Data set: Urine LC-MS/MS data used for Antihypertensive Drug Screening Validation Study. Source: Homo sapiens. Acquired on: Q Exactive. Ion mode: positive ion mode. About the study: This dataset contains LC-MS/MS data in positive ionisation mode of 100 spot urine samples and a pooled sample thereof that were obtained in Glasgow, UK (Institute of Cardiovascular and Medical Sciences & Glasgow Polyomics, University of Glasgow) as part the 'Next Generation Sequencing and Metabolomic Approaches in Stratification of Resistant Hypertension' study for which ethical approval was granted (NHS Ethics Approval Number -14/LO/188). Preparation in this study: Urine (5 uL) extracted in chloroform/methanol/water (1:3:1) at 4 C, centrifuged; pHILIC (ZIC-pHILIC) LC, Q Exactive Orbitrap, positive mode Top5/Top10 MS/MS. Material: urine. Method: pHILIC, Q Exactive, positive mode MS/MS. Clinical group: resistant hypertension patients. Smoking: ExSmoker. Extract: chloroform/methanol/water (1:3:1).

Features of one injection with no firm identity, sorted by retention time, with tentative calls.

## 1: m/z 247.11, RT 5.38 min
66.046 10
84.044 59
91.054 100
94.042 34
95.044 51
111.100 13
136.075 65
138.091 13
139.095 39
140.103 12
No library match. No formula scored well. Fragments with one fitting formula: 91.054 C7H7+, 84.044 C4H6NO+.

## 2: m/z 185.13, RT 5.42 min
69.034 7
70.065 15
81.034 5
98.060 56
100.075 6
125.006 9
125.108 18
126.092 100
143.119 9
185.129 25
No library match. No formula scored well. Fragments with one fitting formula: 126.092 C7H12NO+, 125.108 C7H13N2+, 100.075 C5H10NO+, 98.060 C5H8NO+, 70.065 C4H8N+, 69.034 C4H5O+.

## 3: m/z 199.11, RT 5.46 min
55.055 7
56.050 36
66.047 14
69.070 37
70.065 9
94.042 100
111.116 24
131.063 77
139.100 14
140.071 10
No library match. No formula scored well. Fragments with one fitting formula: 111.116 C8H15+, 69.070 C5H9+, 56.050 C3H6N+.
